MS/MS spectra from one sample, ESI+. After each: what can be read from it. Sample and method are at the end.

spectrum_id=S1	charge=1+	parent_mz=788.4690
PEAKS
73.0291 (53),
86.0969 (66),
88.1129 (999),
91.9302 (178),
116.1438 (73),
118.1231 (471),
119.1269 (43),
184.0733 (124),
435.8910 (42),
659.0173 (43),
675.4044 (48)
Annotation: Low-mass fragments fit 118.1231 C6H16NO+, 116.1438 C7H18N+, 88.1129 C5H14N+, 86.0969 C5H12N+, 73.0291 C3H5O2+. Formula: undetermined. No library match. tR 4.9 min.

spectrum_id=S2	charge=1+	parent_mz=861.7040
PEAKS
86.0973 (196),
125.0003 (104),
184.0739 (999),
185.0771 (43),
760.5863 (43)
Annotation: Ion C48H98N2O8P+, likely [M+NH4]+ of C48H94NO8P; structure open. tR 12.9 min.
Fragment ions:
  760.5863 C42H83NO8P+
  184.0739 C5H15NO4P+
  125.0003 C2H6O4P+
  86.0973 C5H12N+

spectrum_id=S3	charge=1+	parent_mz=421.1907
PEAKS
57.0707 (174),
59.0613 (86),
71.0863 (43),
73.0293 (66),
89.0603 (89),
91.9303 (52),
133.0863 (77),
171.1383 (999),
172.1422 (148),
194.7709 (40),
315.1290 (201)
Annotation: Best ion formula, uncertain: C21H35Cl2O4+. This ion alone may not settle the call. tR 4.3 min.
Fragment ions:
  315.1290 C17H25Cl2O+
  171.1383 C10H19O2+
  73.0293 C3H5O2+
  71.0863 C5H11+
  57.0707 C4H9+

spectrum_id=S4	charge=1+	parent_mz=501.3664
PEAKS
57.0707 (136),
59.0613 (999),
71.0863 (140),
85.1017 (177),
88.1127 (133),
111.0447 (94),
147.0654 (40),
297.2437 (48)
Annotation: Low-mass fragments fit 88.1127 C5H14N+, 85.1017 C6H13+, 71.0863 C5H11+, 59.0613 C2H7N2+, 57.0707 C4H9+. Formula candidates: C25H49N4O6+ (86% of fragment height). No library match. tR 4.7 min.

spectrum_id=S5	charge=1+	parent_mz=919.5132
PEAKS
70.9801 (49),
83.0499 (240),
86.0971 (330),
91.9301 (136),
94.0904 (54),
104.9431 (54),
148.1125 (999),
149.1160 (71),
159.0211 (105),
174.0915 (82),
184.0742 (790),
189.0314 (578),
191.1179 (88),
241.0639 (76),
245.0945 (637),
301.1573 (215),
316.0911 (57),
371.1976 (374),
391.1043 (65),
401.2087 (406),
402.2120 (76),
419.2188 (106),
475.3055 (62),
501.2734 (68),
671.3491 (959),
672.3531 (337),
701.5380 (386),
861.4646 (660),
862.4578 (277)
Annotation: Low-mass fragments fit 148.1125 C10H14N+, 86.0971 C5H12N+. Formula: undetermined. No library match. tR 5.6 min.

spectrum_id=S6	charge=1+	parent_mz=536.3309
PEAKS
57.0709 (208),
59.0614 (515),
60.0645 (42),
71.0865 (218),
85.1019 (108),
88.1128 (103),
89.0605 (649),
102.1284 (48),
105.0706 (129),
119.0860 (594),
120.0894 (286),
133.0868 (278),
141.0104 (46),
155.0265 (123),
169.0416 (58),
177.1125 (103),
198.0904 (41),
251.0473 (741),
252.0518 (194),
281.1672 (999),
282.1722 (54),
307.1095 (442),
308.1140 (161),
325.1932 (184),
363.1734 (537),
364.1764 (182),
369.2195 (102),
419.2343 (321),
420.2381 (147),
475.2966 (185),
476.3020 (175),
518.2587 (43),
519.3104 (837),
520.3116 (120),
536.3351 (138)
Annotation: Low-mass fragments fit 119.0860 C9H11+, 105.0706 C8H9+, 89.0605 C4H9O2+, 88.1128 C5H14N+, 85.1019 C6H13+, 71.0865 C5H11+, 59.0614 C2H7N2+, 57.0709 C4H9+. Often a marker: 89.0605 (polyethylene glycol unit); isomers are possible. Formula: undetermined. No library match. tR 3.6 min.

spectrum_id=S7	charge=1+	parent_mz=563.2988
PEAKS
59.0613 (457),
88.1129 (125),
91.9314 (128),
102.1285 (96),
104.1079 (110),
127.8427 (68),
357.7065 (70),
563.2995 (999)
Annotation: Low-mass fragments fit 104.1079 C5H14NO+, 102.1285 C6H16N+, 88.1129 C5H14N+, 59.0613 C2H7N2+. Often a marker: 104.1079 (choline); isomers are possible. Formula: undetermined. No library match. tR 5.1 min.

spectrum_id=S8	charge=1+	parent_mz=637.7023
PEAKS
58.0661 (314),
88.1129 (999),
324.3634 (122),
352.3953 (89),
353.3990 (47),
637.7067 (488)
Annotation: Low-mass fragments fit 88.1129 C5H14N+, 58.0661 C3H8N+. Formula candidates: C42H89N2O+ (69% of fragment height). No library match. tR 15.9 min.

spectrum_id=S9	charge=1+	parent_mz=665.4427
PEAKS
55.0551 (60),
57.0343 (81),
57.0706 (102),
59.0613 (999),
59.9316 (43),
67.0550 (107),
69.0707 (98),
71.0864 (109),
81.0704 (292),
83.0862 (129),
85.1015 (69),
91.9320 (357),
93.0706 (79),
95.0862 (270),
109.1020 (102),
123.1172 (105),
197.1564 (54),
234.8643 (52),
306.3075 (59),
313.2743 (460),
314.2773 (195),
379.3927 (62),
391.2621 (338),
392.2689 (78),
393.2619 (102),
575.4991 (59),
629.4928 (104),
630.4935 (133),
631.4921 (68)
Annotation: Low-mass fragments fit 123.1172 C9H15+, 109.1020 C8H13+, 95.0862 C7H11+, 93.0706 C7H9+, 85.1015 C6H13+, 83.0862 C6H11+, 81.0704 C6H9+, 71.0864 C5H11+, 69.0707 C5H9+, 67.0550 C5H7+, 59.0613 C2H7N2+, 57.0706 C4H9+, 57.0343 C3H5O+, 55.0551 C4H7+. Formula: undetermined. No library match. tR 12.4 min.

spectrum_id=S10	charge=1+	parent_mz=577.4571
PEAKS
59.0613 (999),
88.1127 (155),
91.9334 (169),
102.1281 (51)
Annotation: Low-mass fragments fit 102.1281 C6H16N+, 88.1127 C5H14N+, 59.0613 C2H7N2+. Formula candidates: C34H61N2O5+ (63% of fragment height). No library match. tR 6.0 min.

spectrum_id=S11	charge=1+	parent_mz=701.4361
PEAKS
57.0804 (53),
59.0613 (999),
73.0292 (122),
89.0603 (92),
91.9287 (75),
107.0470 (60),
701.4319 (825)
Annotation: Low-mass fragments fit 89.0603 C4H9O2+, 73.0292 C3H5O2+, 59.0613 C2H7N2+. Formula: undetermined. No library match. tR 10.1 min.

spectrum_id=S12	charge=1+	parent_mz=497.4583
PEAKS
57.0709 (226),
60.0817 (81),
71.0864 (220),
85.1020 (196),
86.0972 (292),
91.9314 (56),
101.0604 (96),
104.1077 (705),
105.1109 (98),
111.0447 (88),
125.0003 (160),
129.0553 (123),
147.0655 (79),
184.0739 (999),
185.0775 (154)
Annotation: Low-mass fragments fit 104.1077 C5H14NO+, 86.0972 C5H12N+, 85.1020 C6H13+, 71.0864 C5H11+, 60.0817 C3H10N+, 57.0709 C4H9+. Often a marker: 104.1077 (choline); isomers are possible. Formula: undetermined. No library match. tR 12.3 min.

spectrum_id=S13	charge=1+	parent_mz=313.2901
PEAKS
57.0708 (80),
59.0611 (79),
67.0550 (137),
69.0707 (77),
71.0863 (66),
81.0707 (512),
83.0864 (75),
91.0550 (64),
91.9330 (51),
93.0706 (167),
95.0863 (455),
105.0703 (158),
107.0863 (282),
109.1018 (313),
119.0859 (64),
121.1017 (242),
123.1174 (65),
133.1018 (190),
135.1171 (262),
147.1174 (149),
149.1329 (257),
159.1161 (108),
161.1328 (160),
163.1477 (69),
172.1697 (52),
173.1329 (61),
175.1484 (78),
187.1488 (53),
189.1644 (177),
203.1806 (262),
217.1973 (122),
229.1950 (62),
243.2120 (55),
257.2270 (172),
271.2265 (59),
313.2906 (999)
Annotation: Best ion formula, uncertain: C23H37+. A better scan would help confirm this. tR 17.3 min.
Fragment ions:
  313.2906 C23H37+ (precursor)
  257.2270 C19H29+
  243.2120 C18H27+
  229.1950 C17H25+
  217.1973 C16H25+
  203.1806 C15H23+
  189.1644 C14H21+
  187.1488 C14H19+
  175.1484 C13H19+
  173.1329 C13H17+
  161.1328 C12H17+
  149.1329 C11H17+
  147.1174 C11H15+
  135.1171 C10H15+
  133.1018 C10H13+
  123.1174 C9H15+
  121.1017 C9H13+
  119.0859 C9H11+
  109.1018 C8H13+
  107.0863 C8H11+
  105.0703 C8H9+
  95.0863 C7H11+
  93.0706 C7H9+
  91.0550 C7H7+
  83.0864 C6H11+
  81.0707 C6H9+
  71.0863 C5H11+
  69.0707 C5H9+
  67.0550 C5H7+
  57.0708 C4H9+

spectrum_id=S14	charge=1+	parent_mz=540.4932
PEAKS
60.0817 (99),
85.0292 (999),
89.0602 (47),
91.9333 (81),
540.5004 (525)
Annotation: Low-mass fragments fit 85.0292 C4H5O2+, 60.0817 C3H10N+. Often a marker: 85.0292 (the acylcarnitine marker); isomers are possible. Formula: undetermined. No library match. tR 12.2 min.

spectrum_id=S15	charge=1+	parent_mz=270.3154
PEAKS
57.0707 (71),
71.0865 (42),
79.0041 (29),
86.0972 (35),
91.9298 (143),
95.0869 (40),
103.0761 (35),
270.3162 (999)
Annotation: Composition C18H40N+; not identified further. tR 4.7 min.

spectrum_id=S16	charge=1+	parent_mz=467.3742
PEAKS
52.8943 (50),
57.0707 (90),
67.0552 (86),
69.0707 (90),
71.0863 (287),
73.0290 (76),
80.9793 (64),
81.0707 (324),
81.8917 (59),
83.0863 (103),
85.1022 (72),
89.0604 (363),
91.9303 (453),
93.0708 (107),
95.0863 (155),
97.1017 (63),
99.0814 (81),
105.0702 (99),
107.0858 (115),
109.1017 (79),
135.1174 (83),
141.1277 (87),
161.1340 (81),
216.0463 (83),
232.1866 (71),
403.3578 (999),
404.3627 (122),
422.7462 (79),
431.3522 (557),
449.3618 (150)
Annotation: Best ion formula, uncertain: C28H51O5+. A better scan would help confirm this. tR 4.4 min.
Fragment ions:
  449.3618 C28H49O4+
  431.3522 C28H47O3+
  403.3578 C27H47O2+
  161.1340 C12H17+
  141.1277 C9H17O+
  135.1174 C10H15+
  109.1017 C8H13+
  107.0858 C8H11+
  105.0702 C8H9+
  99.0814 C6H11O+
  97.1017 C7H13+
  95.0863 C7H11+
  93.0708 C7H9+
  85.1022 C6H13+
  83.0863 C6H11+
  81.0707 C6H9+
  73.0290 C3H5O2+
  71.0863 C5H11+
  69.0707 C5H9+
  67.0552 C5H7+
  57.0707 C4H9+

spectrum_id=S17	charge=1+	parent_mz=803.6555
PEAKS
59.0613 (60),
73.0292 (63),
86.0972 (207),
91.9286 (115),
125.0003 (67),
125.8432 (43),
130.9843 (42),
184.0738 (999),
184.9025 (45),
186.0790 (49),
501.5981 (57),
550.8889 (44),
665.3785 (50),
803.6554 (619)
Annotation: Low-mass fragments fit 86.0972 C5H12N+, 73.0292 C3H5O2+, 59.0613 C2H7N2+. Formula: undetermined. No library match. tR 8.5 min.

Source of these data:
Organism: Homo sapiens
Mass spectrometer: Q-Exactive
Study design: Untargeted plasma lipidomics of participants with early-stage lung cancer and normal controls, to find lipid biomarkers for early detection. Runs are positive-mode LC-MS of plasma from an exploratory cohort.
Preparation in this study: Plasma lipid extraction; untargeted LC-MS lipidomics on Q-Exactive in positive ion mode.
Clinical group: early-stage lung cancer
Method: positive mode LC-MS, Q-Exactive
Material: plasma
Dataset: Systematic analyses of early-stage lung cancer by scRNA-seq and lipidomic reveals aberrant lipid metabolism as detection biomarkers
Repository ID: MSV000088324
